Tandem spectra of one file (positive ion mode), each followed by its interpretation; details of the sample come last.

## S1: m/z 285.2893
strong (>30%): 130.159 [C8H20N+ (*N(CCCC)CCCC)]
medium (5-30%): 57.070 [C4H9+ (*CCCC)] 285.289 [C17H37N2O+ (precursor)]
weak (<5%): 156.137 [C9H18NO+]
Best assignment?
Likely 1,1,3,3-Tetrabutylurea, CCCCN(CCCC)C(O)=[N+](CCCC)CCCC (C17H36N2O, [M+H]+). Estimated probability 0.71. RT = 7.4 min.
Ranked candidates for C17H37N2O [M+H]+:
  1,1,3,3-Tetrabutylurea, CCCCN(CCCC)C(O)=[N+](CCCC)CCCC, p=0.71
  none of these, p=0.29

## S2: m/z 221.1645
strong (>30%): 221.165 [C13H21N2O+ (precursor)]
medium (5-30%): 71.064 156.971 162.127 [C11H16N+ (loss of C2H5NO)] 202.050
What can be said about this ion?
C13H21N2O+; most likely C13H20N2O as [M+H]+. No structure assigned. Estimated probability 0.79. RT = 9.9 min

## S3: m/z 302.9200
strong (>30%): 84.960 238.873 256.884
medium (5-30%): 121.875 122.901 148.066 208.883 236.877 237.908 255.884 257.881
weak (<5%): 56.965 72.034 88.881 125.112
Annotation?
Reads as inorganic or metal-containing ion. Estimated probability 0.80. RT = 12.0 min

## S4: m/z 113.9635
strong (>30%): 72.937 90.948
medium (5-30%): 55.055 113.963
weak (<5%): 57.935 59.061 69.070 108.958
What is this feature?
Probably not a sample metabolite as such: iron adduct ion, FeC2H4NO+. Estimated probability 0.97. RT = 9.1 min

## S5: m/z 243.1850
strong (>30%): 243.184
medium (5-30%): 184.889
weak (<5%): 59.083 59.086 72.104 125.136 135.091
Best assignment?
Small ions: 135.091 C8H11N2+, 59.086 C4H11+. No confident formula. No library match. RT = 11.8 min

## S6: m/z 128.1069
strong (>30%): 69.070 [C5H9+ (loss of C2H5NO)] 88.075 [C4H10NO+ (loss of C3H4)] 128.107 [C7H14NO+ (precursor)]
medium (5-30%): 86.941 117.050
Identity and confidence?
C7H14NO+; most likely C7H13NO as [M+H]+. No structure assigned. Estimated probability 0.88. RT = 10.9 min

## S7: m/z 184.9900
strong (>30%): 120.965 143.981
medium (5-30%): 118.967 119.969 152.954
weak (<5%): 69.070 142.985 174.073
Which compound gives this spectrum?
Reads as inorganic or metal-containing ion. Estimated probability 0.80. RT = 8.2 min

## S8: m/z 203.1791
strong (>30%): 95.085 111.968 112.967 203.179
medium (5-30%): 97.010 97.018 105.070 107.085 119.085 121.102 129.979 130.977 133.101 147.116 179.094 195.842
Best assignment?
Ion formula C15H23+; adduct and structure open. A better scan would help confirm this. RT = 8.0 min

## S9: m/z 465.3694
strong (>30%): 465.370 [C30H50NaO2+ (precursor)]
medium (5-30%): 175.109 [C10H16NaO+] 313.249 [C20H34NaO+]
weak (<5%): 82.894 265.715
What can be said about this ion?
C30H50NaO2+; most likely C30H50O2 as [M+Na]+. No structure assigned. Estimated probability 0.71. RT = 8.6 min

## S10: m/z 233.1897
strong (>30%): 233.189 [C16H25O+ (precursor)]
medium (5-30%): 217.159 [C15H21O+ (loss of CH4)]
weak (<5%): 57.071 [C4H9+] 87.065 146.022 148.085 174.129
What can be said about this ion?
Tentative composition C16H25O+. Estimated probability 0.85. RT = 6.9 min

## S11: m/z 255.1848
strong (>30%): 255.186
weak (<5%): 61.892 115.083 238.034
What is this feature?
Ion formula C17H23N2+; adduct and structure open. A better scan would help confirm this. RT = 11.7 min

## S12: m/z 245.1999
strong (>30%): 245.201 [C16H25N2+ (precursor)]
medium (5-30%): 134.084 [C8H10N2+•] 184.889 188.143 [C13H18N+ (loss of C3H7N)]
Annotation?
C16H25N2+; most likely C16H24N2 as [M+H]+. No structure assigned. A better scan would help confirm this. Estimated probability 0.72. RT = 9.0 min.
Ranked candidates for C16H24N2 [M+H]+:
  CC12CNCC(C)(CN(Cc3ccccc3)C1)C2, p=0.07
  CC1CC2CC3NC4(C1)N1CC=CC24C3CCC1 (in silico), p=0.05
  none of these, p=0.88

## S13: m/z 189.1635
strong (>30%): 119.086 [C9H11+ (loss of C5H10)] 133.101 [C10H13+ (loss of C4H8)] 149.023 189.163 [C14H21+ (precursor)]
medium (5-30%): 55.012 86.042 105.069 [C8H9+ (loss of C6H12)] 107.060 112.012 147.116 [C11H15+ (loss of C3H6)] 161.133 [C12H17+ (loss of C2H4)]
What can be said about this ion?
Ion formula C14H21+; adduct and structure open. Estimated probability 1.00. RT = 8.0 min.
Ranked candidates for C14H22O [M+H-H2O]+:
  C=C(C)C1CCC2(C)CCC(O)C=C2C1, p=0.04
  CC1=CC2(C=CC(C)O2)C(C(C)C)CC1, p=0.03
  7,7-dimethyl-6-methylidenetricyclo[6.2.1.01,5]undecan-3-ol, C=C1C2CC(O)CC23CCC(C3)C1(C)C, p=0.03
  none of these, p=0.90

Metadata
Species: Rattus
Acquired on: Q Exactive
Preparation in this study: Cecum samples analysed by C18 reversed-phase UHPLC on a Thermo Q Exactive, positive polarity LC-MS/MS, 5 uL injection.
Material: cecum
Method: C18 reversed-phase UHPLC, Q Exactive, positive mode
Title: SEED - Rat Cecum
Keywords: SEED, CMI, rat, cecum
